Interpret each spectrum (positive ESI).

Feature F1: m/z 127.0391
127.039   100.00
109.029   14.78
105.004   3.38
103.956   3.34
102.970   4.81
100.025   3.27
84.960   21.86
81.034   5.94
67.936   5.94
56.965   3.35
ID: Ion formula probably C6H7O3+. The call may need more than this one scan. Retention time: 94 s.

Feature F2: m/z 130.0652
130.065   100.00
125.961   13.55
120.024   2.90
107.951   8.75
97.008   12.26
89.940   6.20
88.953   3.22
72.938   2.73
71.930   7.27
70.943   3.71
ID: Ion formula probably C9H8N+. Retention time: 64 s.

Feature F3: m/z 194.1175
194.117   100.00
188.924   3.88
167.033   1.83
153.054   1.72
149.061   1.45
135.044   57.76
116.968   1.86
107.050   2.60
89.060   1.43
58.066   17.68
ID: Tentatively (4-carboxyphenyl)methyl-trimethylazanium, C[N+](C)(C)Cc1ccc(C(=O)O)cc1 (C11H16NO2, [M]+). Retention time: 34 s.
Fragment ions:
  58.066 C3H8N+ (C8H8O2 lost)
  107.050 C7H7O+ (C4H9NO lost)
  135.044 C8H7O2+ (C3H9N lost)
  194.117 C11H16NO2+ (precursor)
Candidates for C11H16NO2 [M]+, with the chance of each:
  (4-carboxyphenyl)methyl-trimethylazanium, C[N+](C)(C)Cc1ccc(C(=O)O)cc1, p=0.57
  (3-carboxyphenyl)methyl-trimethylazanium, C[N+](C)(C)Cc1cccc(C(=O)O)c1, p=0.06
  other, p=0.37

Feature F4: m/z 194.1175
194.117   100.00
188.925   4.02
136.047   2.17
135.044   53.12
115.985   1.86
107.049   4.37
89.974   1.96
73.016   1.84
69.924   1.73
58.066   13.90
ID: Tentatively (4-carboxyphenyl)methyl-trimethylazanium, C[N+](C)(C)Cc1ccc(C(=O)O)cc1 (C11H16NO2, [M]+). Retention time: 95 s.
Fragment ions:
  58.066 C3H8N+ (C8H8O2 lost)
  107.049 C7H7O+ (C4H9NO lost)
  135.044 C8H7O2+ (C3H9N lost)
  194.117 C11H16NO2+ (precursor)
Candidates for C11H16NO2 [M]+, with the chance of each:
  (4-carboxyphenyl)methyl-trimethylazanium, C[N+](C)(C)Cc1ccc(C(=O)O)cc1, p=0.57
  (3-carboxyphenyl)methyl-trimethylazanium, C[N+](C)(C)Cc1cccc(C(=O)O)c1, p=0.06
  other, p=0.37

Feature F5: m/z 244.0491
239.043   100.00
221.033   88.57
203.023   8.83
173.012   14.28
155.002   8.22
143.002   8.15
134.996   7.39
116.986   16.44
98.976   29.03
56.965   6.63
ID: Likely metal adduct ion. Retention time: 33 s.

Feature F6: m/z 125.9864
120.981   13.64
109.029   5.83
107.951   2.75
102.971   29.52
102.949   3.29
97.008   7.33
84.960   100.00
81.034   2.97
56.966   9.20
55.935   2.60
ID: Reads as calcium adduct ion (CaC3H4NO2+). Retention time: 80 s.

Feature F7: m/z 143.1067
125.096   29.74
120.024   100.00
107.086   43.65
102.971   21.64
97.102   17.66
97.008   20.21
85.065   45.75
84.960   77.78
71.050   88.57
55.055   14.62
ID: Ion formula C8H15O2+; adduct and structure open. Retention time: 48 s.
Fragment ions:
  55.055 C4H7+ (C4H8O2 lost)
  71.050 C4H7O+ (C4H8O lost)
  85.065 C5H9O+ (C3H6O lost)
  97.102 C7H13+ (CH2O2 lost)
  107.086 C8H11+ (2 H2O lost)
  125.096 C8H13O+ (H2O lost)

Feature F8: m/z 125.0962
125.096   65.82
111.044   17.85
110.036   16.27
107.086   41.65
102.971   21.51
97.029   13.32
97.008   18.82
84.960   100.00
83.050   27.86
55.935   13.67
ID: Likely formula C8H12O ([M+H]+, ion C8H13O+). Much of the strong signal is not assigned to this ion. Retention time: 48 s.

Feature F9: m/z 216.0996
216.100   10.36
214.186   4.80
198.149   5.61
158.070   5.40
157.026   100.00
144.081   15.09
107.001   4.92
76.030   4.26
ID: Ion formula probably C11H15NNaO2+. Retention time: 100 s.
Fragment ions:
  144.081 C10H10N+ (CH5NaO2 lost)
  157.026 C8H6NaO2+ (C3H9N lost)
  216.100 C11H15NNaO2+ (precursor)

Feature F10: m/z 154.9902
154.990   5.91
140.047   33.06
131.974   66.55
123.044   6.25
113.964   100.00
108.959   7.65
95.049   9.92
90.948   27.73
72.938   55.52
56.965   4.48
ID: Likely inorganic or metal-containing ion. Retention time: 49 s.

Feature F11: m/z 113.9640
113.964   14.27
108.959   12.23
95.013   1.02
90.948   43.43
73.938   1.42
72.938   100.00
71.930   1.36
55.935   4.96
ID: Reads as iron adduct ion (FeC2H4NO+). Retention time: 46 s.

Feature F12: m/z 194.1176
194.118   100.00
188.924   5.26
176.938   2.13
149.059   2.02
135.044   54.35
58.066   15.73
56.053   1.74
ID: Likely formula C11H16NO2 ([M]+, ion C11H16NO2+). Retention time: 64 s.
Fragment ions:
  58.066 C3H8N+ (C8H8O2 lost)
  135.044 C8H7O2+ (C3H9N lost)
  194.118 C11H16NO2+ (precursor)
Candidates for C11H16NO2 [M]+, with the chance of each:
  (4-carboxyphenyl)methyl-trimethylazanium, C[N+](C)(C)Cc1ccc(C(=O)O)cc1, p=0.48
  (3-carboxyphenyl)methyl-trimethylazanium, C[N+](C)(C)Cc1cccc(C(=O)O)c1, p=0.03
  other, p=0.49

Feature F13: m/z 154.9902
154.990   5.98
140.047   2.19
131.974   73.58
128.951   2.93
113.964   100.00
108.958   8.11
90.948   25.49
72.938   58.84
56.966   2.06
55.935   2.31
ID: Likely inorganic or metal-containing ion. Retention time: 84 s.

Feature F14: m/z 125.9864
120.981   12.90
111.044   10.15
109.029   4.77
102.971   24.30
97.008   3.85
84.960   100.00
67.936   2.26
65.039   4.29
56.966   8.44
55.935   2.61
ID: Reads as calcium adduct ion (CaC3H4NO2+). Retention time: 111 s.

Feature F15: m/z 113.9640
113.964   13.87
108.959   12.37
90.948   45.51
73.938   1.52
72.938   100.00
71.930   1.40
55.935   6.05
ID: Reads as iron adduct ion (FeC2H4NO+). Retention time: 87 s.

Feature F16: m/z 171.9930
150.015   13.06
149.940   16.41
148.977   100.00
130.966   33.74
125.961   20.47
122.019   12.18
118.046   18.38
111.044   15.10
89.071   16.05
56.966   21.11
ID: Likely inorganic or metal-containing ion. Retention time: 52 s.

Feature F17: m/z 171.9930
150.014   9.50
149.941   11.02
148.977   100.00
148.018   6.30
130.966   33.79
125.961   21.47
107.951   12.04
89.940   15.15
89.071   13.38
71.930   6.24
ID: Likely inorganic or metal-containing ion. Retention time: 87 s.

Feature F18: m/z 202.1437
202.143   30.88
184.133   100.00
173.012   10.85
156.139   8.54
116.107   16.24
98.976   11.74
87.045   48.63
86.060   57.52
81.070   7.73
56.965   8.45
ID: Likely formula C10H19NO3 ([M+H]+, ion C10H20NO3+). Retention time: 41 s.
Fragment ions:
  81.070 C6H9+ (C4H11NO3 lost)
  86.060 C4H8NO+ (C6H12O2 lost)
  87.045 C4H7O2+ (C6H13NO lost)
  116.107 C6H14NO+ (C4H6O2 lost)
  156.139 C9H18NO+ (CH2O2 lost)
  184.133 C10H18NO2+ (H2O lost)
  202.143 C10H20NO3+ (precursor)

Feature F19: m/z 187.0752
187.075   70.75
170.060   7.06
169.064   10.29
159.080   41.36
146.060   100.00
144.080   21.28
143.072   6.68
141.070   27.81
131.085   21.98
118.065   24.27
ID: Ion formula probably C12H11O2+. The call may need more than this one scan. Retention time: 57 s.

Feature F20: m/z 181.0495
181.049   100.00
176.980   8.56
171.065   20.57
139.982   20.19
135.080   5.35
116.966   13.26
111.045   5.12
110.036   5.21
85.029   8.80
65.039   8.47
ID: Likely formula C9H8O4 ([M+H]+, ion C9H9O4+). Retention time: 69 s.

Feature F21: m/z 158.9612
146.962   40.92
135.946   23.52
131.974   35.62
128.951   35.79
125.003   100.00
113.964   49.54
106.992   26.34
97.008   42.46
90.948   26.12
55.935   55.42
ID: Likely inorganic or metal-containing ion. Retention time: 33 s.

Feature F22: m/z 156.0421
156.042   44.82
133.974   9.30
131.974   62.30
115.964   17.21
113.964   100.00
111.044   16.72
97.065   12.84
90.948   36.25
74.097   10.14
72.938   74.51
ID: Low-mass fragments fit 111.044 C6H7O2+. Formula: undetermined. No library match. Retention time: 40 s.

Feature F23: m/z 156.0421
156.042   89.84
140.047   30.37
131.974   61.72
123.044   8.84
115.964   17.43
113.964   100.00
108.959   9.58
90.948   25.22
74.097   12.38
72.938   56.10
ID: Ion formula C8H7NNaO+; adduct and structure open. Another ion of the same compound would help confirm this. Much of the strong signal is not assigned to this ion. Retention time: 72 s.

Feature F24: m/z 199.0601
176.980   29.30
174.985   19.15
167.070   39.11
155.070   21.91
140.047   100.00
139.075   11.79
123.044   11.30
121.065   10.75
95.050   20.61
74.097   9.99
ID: Tentatively Syringic acid, COc1cc(C(=O)O)cc(OC)c1O or a related isomer (C9H10O5, [M+H]+). Class: Benzene and substituted derivatives. Retention time: 66 s.
Fragment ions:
  95.050 C6H7O+ (C3H4O4 lost)
  121.065 C8H9O+ (CH2O4 lost)
  123.044 C7H7O2+ (C2H4O3 lost)
  140.047 C7H8O3+•
  155.070 C8H11O3+ (CO2 lost)
Candidates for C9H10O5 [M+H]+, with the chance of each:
  Syringic acid, COc1cc(C(=O)O)cc(OC)c1O, p=0.13
  3-Hydroxy-4,5-dimethoxybenzoic acid, COc1cc(C(=O)O)cc(O)c1OC, p=0.13
  other, p=0.74

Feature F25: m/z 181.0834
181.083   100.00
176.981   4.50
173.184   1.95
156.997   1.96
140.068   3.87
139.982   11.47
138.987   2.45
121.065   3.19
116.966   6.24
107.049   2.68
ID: Low-mass fragments fit 107.049 C7H7O+. Formula: undetermined. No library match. Retention time: 58 s.

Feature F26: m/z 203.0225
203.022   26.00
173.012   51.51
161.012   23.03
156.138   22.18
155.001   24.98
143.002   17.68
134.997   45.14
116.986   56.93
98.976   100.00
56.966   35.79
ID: Reads as calcium adduct ion (CaC6H11O5+). A better scan would help confirm this. Retention time: 35 s.

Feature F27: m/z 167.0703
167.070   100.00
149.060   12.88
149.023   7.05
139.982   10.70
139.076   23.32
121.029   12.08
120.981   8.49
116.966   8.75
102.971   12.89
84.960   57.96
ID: Likely formula C9H10O3 ([M+H]+, ion C9H11O3+). Retention time: 86 s.

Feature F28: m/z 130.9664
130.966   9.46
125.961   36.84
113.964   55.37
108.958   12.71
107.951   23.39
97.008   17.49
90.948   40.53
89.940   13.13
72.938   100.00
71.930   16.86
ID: Likely inorganic or metal-containing ion. Retention time: 34 s.

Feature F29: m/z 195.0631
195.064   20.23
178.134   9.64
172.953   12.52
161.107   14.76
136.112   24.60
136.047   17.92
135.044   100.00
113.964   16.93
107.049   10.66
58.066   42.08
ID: Formula: undetermined. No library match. Retention time: 69 s.

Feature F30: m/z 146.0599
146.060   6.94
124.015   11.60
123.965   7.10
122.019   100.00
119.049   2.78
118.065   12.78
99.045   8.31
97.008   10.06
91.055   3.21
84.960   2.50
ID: Ion formula C9H8NO+; adduct and structure open. A better scan would help confirm this. Much of the strong signal is not assigned to this ion. Retention time: 49 s.

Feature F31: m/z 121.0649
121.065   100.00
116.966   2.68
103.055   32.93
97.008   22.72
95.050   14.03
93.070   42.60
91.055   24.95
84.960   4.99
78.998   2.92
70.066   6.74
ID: Mass differences fit H2O to 103.055, CO to 93.070, CH2O to 91.055. Low-mass fragments fit 103.055 C8H7+, 95.050 C6H7O+, 93.070 C7H9+, 91.055 C7H7+. Formula: undetermined. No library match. Retention time: 56 s.

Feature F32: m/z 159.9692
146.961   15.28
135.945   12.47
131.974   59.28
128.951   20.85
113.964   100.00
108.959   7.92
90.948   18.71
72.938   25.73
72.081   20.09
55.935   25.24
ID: Likely inorganic or metal-containing ion. Retention time: 103 s.

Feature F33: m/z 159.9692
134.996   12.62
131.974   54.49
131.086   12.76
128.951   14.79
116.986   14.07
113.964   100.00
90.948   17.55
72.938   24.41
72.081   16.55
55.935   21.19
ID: Likely inorganic or metal-containing ion. Retention time: 64 s.

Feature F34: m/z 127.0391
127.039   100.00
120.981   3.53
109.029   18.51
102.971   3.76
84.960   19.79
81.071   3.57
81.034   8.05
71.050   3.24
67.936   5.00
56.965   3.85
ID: Ion formula C6H7O3+; adduct and structure open. Retention time: 64 s.

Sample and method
Mass spectrometer: Q Exactive
Run type: blank
Method: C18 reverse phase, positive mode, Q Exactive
Study: ONR Primary - Stool and Plasma
MassIVE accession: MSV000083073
